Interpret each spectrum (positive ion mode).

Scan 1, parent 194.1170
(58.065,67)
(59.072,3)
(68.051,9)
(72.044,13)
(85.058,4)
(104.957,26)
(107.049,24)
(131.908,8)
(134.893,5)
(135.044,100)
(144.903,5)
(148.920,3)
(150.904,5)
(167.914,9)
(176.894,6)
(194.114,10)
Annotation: [M]+ of C11H16NO2; best candidate, uncertain: (4-carboxyphenyl)methyl-trimethylazanium, C[N+](C)(C)Cc1ccc(C(=O)O)cc1.
Peak assignments: 135.044 C8H7O2+ (C3H9N lost) | 107.049 C7H7O+ (C4H9NO lost) | 72.044 C3H6NO+ | 58.065 C3H8N+
Candidates for C11H16NO2 [M]+, with the chance of each: (4-carboxyphenyl)methyl-trimethylazanium, C[N+](C)(C)Cc1ccc(C(=O)O)cc1: 54% | (3-carboxyphenyl)methyl-trimethylazanium, C[N+](C)(C)Cc1cccc(C(=O)O)c1: 6% | other: 40%

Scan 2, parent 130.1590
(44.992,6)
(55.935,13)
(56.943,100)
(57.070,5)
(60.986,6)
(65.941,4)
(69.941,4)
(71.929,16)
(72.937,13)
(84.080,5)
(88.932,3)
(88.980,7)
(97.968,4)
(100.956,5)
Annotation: Tentative composition C8H20N+. This spectrum alone may not be enough to confirm it. Much of the strong signal is not assigned to this ion.

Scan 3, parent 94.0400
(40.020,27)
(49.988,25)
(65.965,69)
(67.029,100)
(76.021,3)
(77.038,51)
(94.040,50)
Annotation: Tentative composition C4H4N3+. This spectrum alone may not be enough to confirm it.

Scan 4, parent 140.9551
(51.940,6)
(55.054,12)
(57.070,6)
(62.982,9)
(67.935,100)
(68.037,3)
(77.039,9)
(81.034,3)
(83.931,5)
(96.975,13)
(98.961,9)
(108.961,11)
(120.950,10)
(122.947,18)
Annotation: Reads as inorganic or metal-containing ion.

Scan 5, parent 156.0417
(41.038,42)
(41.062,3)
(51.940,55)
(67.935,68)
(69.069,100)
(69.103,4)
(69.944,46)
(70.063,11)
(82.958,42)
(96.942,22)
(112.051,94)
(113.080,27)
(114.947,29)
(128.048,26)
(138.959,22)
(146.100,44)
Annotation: Precursor loses CO2 to 112.051. Fragments with one fitting formula: 41.038 C3H5+. Formula: undetermined. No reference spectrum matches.

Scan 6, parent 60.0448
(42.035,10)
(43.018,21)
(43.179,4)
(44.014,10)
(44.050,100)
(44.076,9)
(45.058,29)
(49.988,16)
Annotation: Composition C2H6NO+; not identified further.

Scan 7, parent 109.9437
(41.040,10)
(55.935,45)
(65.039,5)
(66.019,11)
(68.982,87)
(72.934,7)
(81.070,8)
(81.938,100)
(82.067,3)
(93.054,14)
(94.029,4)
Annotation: Reads as inorganic or metal-containing ion.

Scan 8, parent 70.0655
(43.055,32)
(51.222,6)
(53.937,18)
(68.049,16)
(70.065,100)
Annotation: Tentative composition C4H8N+.

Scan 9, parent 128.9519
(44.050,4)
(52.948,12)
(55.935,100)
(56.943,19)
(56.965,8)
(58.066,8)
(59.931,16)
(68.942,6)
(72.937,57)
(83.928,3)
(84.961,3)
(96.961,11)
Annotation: Reads as inorganic or metal-containing ion.

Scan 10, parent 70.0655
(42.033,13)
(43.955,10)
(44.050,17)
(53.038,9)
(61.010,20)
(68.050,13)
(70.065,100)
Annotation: Tentative composition C4H8N+.

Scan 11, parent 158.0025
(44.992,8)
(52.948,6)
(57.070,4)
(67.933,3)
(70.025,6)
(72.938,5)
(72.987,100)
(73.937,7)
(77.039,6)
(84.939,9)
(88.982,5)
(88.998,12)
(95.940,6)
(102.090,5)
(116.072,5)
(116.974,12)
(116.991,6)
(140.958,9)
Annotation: Reads as inorganic or metal-containing ion.

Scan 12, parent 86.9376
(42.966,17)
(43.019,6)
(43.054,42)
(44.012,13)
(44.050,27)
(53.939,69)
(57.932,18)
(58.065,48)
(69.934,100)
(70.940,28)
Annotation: Formula: undetermined. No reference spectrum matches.

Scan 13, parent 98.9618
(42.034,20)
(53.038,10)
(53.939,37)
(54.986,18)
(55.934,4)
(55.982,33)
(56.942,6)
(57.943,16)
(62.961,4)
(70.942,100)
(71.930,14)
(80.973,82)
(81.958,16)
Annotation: Reads as inorganic or metal-containing ion.

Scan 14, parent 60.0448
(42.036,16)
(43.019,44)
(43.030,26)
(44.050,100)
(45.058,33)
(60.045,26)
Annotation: Composition C2H6NO+; not identified further.

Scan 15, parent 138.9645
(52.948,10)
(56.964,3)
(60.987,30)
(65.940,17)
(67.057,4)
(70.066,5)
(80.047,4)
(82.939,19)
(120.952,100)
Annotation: Reads as inorganic or metal-containing ion.

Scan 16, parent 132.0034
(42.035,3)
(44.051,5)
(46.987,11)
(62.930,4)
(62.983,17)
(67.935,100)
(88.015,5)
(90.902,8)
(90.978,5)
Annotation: Reads as inorganic or metal-containing ion.

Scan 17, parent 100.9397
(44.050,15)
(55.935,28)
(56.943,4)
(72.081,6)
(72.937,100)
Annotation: Reads as inorganic or metal-containing ion.

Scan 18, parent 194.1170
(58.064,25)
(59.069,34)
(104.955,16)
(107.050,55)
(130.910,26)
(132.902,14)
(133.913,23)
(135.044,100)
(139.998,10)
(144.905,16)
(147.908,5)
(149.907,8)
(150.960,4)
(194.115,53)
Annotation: Precursor loses C3H9N to 135.044. Fragments with one fitting formula: 107.050 C7H7O+. Formula: undetermined. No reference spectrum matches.

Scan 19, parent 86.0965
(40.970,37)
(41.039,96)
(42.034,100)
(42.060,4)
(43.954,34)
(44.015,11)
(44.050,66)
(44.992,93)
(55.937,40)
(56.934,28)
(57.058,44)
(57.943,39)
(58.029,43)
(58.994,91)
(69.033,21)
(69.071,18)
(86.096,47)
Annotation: Ion C5H12N+, likely [M+H]+ of C5H11N; structure open. Much of the strong signal is not assigned to this ion.

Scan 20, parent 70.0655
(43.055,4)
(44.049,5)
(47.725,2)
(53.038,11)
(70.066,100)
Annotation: Ion C4H8N+, likely [M+H]+ of C4H7N; structure open.
Peak assignments: 70.066 precursor | 53.038 C4H5+ (NH3 lost) | 44.049 C2H6N+ (C2H2 lost) | 43.055 C3H7+ (HCN lost)
Candidates for C4H7N [M+H]+, with the chance of each: 1-Pyrroline, C1=NCCC1: 30% | 2-methylcycloprop-2-en-1-amine, CC1=CC1N: 5% | cyclopropen-1-ylmethanamine, NCC1=CC1: 4% | 2-methylidenecyclopropan-1-amine, C=C1CC1N: 3% | other: 58%

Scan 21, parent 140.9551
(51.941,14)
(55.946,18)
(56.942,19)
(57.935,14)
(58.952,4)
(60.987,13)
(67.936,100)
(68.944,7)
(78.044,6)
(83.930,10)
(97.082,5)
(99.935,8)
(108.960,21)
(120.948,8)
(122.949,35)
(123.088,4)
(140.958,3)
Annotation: Reads as inorganic or metal-containing ion.

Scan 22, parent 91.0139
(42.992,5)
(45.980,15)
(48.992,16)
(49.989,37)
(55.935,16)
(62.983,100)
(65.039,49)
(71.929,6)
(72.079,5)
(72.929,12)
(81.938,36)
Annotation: Reads as inorganic or metal-containing ion.

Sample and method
Organism or sample type: Homo sapiens
Acquired on: 6545 Q-TOF LC/MS
Study: Metabolomics Workbench ST001753 - GNPS Modifying Chromatography Conditions for Improved Unknown Feature Identification in Untargeted Metabolomics
